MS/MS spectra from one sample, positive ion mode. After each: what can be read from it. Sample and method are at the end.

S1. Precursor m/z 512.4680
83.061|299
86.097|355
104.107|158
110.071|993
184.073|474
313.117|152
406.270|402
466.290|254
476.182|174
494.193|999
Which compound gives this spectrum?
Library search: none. No formula scored well. Small ions: 104.107 C5H14NO+, 86.097 C5H12N+, 83.061 C4H7N2+. Often a marker: 104.107 (choline); isomers are possible. tR 261 s.

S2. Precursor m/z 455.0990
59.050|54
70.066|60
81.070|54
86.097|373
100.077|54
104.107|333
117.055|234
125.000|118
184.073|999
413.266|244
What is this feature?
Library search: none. No formula scored well. Small ions: 117.055 C5H9O3+, 104.107 C5H14NO+, 86.097 C5H12N+, 81.070 C6H9+, 70.066 C4H8N+, 59.050 C3H7O+. Often a marker: 104.107 (choline); isomers are possible. tR 257 s.

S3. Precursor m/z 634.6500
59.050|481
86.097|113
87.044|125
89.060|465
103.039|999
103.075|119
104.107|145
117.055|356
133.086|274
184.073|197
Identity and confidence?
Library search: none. No formula scored well. Small ions: 117.055 C5H9O3+, 104.107 C5H14NO+, 103.039 C4H7O3+, 89.060 C4H9O2+, 87.044 C4H7O2+, 86.097 C5H12N+, 59.050 C3H7O+. Often a marker: 89.060 (polyethylene glycol unit); isomers are possible. tR 260 s.

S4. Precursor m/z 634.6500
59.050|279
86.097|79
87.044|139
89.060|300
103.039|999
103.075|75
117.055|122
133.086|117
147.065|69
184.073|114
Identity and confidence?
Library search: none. No formula scored well. Small ions: 117.055 C5H9O3+, 103.039 C4H7O3+, 89.060 C4H9O2+, 87.044 C4H7O2+, 86.097 C5H12N+, 59.050 C3H7O+. Often a marker: 89.060 (polyethylene glycol unit); isomers are possible. tR 261 s.

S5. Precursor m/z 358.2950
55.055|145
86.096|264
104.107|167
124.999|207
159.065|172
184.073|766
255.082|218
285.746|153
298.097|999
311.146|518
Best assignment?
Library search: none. No formula scored well. Small ions: 104.107 C5H14NO+, 86.096 C5H12N+, 55.055 C4H7+. Often a marker: 104.107 (choline); isomers are possible. tR 265 s.

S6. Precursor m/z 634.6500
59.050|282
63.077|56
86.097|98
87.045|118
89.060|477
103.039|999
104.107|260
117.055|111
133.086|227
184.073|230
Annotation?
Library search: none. No formula scored well. Small ions: 117.055 C5H9O3+, 104.107 C5H14NO+, 103.039 C4H7O3+, 89.060 C4H9O2+, 87.045 C4H7O2+, 86.097 C5H12N+, 59.050 C3H7O+. Often a marker: 104.107 (choline), 89.060 (polyethylene glycol unit); isomers are possible. tR 264 s.

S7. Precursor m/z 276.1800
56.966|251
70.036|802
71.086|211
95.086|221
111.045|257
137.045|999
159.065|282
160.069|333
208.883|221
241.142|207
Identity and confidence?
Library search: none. No formula scored well. Small ions: 95.086 C7H11+, 71.086 C5H11+. tR 271 s.

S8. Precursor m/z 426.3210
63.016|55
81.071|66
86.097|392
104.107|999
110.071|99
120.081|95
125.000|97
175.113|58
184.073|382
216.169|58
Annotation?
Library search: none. No formula scored well. Small ions: 104.107 C5H14NO+, 86.097 C5H12N+, 81.071 C6H9+. Often a marker: 104.107 (choline); isomers are possible. tR 257 s.

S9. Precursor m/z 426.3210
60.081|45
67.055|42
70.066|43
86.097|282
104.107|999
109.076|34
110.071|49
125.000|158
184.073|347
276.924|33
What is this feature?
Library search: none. No formula scored well. Small ions: 104.107 C5H14NO+, 86.097 C5H12N+. Often a marker: 104.107 (choline); isomers are possible. tR 255 s.

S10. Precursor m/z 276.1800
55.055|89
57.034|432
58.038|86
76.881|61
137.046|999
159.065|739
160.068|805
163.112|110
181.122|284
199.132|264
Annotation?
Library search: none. No formula scored well. Small ions: 57.034 C3H5O+, 55.055 C4H7+. tR 269 s.

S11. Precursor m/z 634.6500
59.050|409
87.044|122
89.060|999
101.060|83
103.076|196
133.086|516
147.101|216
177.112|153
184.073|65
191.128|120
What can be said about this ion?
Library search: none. No formula scored well. Small ions: 89.060 C4H9O2+, 87.044 C4H7O2+, 59.050 C3H7O+. Often a marker: 89.060 (polyethylene glycol unit); isomers are possible. tR 272 s.

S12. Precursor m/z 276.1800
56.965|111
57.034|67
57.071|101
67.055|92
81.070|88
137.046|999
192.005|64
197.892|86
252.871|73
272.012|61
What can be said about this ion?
Ion formula probably C13H26NO5+. The call may need more than this one scan. tR 267 s.
Assigned peaks: m/z 57.034 C3H5O+ | m/z 57.071 C4H9+ | m/z 67.055 C5H7+ | m/z 81.070 C6H9+ | m/z 137.046 C4H9O5+

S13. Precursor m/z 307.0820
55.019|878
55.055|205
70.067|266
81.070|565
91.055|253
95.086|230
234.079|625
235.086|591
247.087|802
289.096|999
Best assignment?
Ion formula probably C16H11N4O3+. This scan alone may not settle the call. tR 260 s.

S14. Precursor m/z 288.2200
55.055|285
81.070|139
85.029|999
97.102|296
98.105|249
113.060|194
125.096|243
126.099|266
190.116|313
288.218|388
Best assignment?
Ion formula probably C15H30NO4+. tR 262 s.
Assigned peaks: m/z 55.055 C4H7+ | m/z 81.070 C6H9+ | m/z 85.029 C4H5O2+ | m/z 97.102 C7H13+ | m/z 113.060 C6H9O2+ | m/z 125.096 C8H13O+ | m/z 288.218 precursor

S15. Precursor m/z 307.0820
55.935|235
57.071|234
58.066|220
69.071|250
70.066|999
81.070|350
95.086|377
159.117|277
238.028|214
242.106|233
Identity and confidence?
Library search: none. No formula scored well. Small ions: 95.086 C7H11+, 81.070 C6H9+, 70.066 C4H8N+, 69.071 C5H9+, 58.066 C3H8N+, 57.071 C4H9+. Often a marker: 70.066 (proline immonium); isomers are possible. tR 268 s.

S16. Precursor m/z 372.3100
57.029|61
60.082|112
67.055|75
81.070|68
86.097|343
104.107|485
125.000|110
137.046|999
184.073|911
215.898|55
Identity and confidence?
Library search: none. No formula scored well. Small ions: 104.107 C5H14NO+, 86.097 C5H12N+, 81.070 C6H9+, 67.055 C5H7+, 60.082 C3H10N+. Often a marker: 104.107 (choline); isomers are possible. tR 265 s.

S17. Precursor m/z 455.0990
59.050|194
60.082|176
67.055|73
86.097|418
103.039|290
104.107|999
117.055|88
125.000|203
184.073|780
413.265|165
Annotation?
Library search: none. No formula scored well. Small ions: 117.055 C5H9O3+, 104.107 C5H14NO+, 103.039 C4H7O3+, 86.097 C5H12N+, 67.055 C5H7+, 60.082 C3H10N+, 59.050 C3H7O+. Often a marker: 104.107 (choline); isomers are possible. tR 264 s.

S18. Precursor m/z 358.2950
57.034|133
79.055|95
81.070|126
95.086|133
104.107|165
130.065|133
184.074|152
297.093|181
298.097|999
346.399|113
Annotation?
Ion formula probably C20H40NO4+. This scan alone may not settle the call. tR 271 s.

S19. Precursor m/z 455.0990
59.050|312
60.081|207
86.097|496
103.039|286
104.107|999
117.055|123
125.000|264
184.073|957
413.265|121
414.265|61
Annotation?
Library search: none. Ranked ion formulas (unconfirmed): C17H20N4O9P+ (score 0.09, explains 89%). Small ions: 117.055 C5H9O3+, 104.107 C5H14NO+, 103.039 C4H7O3+, 86.097 C5H12N+, 60.081 C3H10N+, 59.050 C3H7O+. Often a marker: 104.107 (choline); isomers are possible. tR 263 s.

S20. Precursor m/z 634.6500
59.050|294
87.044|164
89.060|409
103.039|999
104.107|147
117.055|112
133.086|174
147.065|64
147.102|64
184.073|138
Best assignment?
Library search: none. No formula scored well. Small ions: 117.055 C5H9O3+, 104.107 C5H14NO+, 103.039 C4H7O3+, 89.060 C4H9O2+, 87.044 C4H7O2+, 59.050 C3H7O+. Often a marker: 89.060 (polyethylene glycol unit); isomers are possible. tR 263 s.

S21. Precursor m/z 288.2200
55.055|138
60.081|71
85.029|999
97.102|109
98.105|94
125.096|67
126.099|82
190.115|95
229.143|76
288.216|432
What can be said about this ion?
Ion formula probably C15H30NO4+. tR 260 s.
Assigned peaks: m/z 55.055 C4H7+ | m/z 60.081 C3H10N+ | m/z 85.029 C4H5O2+ | m/z 97.102 C7H13+ | m/z 125.096 C8H13O+ | m/z 229.143 C12H21O4+ (loss of C3H9N) | m/z 288.216 precursor

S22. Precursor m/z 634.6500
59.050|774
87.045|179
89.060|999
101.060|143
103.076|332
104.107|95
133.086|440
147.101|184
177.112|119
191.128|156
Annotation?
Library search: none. No formula scored well. Small ions: 104.107 C5H14NO+, 89.060 C4H9O2+, 87.045 C4H7O2+, 59.050 C3H7O+. Often a marker: 89.060 (polyethylene glycol unit); isomers are possible. tR 268 s.

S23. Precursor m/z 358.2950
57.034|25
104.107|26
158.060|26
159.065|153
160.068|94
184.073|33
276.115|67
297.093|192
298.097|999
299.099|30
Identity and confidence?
Ion formula probably C20H40NO4+. This scan alone may not settle the call. tR 270 s.

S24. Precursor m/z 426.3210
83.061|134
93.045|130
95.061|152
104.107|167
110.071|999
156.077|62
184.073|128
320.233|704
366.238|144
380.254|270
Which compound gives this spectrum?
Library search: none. No formula scored well. Small ions: 104.107 C5H14NO+, 95.061 C5H7N2+, 83.061 C4H7N2+. Often a marker: 104.107 (choline); isomers are possible. tR 261 s.

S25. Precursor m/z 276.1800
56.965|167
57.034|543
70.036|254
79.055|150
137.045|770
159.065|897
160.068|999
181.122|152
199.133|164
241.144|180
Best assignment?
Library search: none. No formula scored well. Mass differences fit H2O + NH3 to 241.144. Small ions: 79.055 C6H7+, 57.034 C3H5O+. tR 270 s.

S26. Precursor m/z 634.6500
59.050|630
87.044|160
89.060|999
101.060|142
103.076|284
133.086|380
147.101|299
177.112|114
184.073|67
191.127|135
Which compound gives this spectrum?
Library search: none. No formula scored well. Small ions: 89.060 C4H9O2+, 87.044 C4H7O2+, 59.050 C3H7O+. Often a marker: 89.060 (polyethylene glycol unit); isomers are possible. tR 269 s.

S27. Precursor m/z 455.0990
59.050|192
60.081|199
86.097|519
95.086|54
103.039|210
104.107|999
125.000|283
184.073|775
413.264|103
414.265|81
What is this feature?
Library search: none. No formula scored well. Small ions: 104.107 C5H14NO+, 103.039 C4H7O3+, 95.086 C7H11+, 86.097 C5H12N+, 60.081 C3H10N+, 59.050 C3H7O+. Often a marker: 104.107 (choline); isomers are possible. tR 265 s.

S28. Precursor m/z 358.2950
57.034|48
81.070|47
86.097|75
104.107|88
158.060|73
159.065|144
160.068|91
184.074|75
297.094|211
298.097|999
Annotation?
Ion formula probably C20H40NO4+. This scan alone may not settle the call. tR 268 s.

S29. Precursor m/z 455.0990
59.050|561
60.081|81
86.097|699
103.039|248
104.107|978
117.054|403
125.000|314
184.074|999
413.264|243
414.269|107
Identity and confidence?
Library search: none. No formula scored well. Small ions: 117.054 C5H9O3+, 104.107 C5H14NO+, 103.039 C4H7O3+, 86.097 C5H12N+, 60.081 C3H10N+, 59.050 C3H7O+. Often a marker: 104.107 (choline); isomers are possible. tR 261 s.

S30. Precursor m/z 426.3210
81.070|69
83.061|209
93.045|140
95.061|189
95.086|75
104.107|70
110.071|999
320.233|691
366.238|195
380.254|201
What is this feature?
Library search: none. No formula scored well. Small ions: 104.107 C5H14NO+, 95.086 C7H11+, 95.061 C5H7N2+, 83.061 C4H7N2+, 81.070 C6H9+. tR 259 s.

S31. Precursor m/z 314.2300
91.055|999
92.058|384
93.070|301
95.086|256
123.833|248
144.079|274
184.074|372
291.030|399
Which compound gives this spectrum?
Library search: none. No formula scored well. Small ions: 95.086 C7H11+, 93.070 C7H9+, 91.055 C7H7+. Often a marker: 91.055 (benzyl or tropylium); isomers are possible. tR 269 s.

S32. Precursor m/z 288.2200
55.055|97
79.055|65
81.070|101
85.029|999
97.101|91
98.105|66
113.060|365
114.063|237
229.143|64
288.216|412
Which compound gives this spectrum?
Ion formula probably C15H30NO4+. tR 264 s.
Assigned peaks: m/z 55.055 C4H7+ | m/z 79.055 C6H7+ | m/z 81.070 C6H9+ | m/z 85.029 C4H5O2+ | m/z 97.101 C7H13+ | m/z 113.060 C6H9O2+ | m/z 229.143 C12H21O4+ (loss of C3H9N) | m/z 288.216 precursor

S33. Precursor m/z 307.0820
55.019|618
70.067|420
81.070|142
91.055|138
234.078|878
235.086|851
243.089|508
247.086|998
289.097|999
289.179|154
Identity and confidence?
Ion formula probably C16H11N4O3+. This scan alone may not settle the call. tR 262 s.

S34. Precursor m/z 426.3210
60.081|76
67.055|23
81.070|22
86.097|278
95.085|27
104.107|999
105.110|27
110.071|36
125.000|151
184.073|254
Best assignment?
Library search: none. No formula scored well. Small ions: 104.107 C5H14NO+, 86.097 C5H12N+, 60.081 C3H10N+. Often a marker: 104.107 (choline); isomers are possible. tR 254 s.

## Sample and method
Organism: Papio
Acquired on: Q Exactive
Preparation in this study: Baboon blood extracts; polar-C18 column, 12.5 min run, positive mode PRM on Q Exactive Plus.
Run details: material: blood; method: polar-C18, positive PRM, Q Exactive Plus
Data set: Massive UTEP BB Pos PRM 04192019
Repository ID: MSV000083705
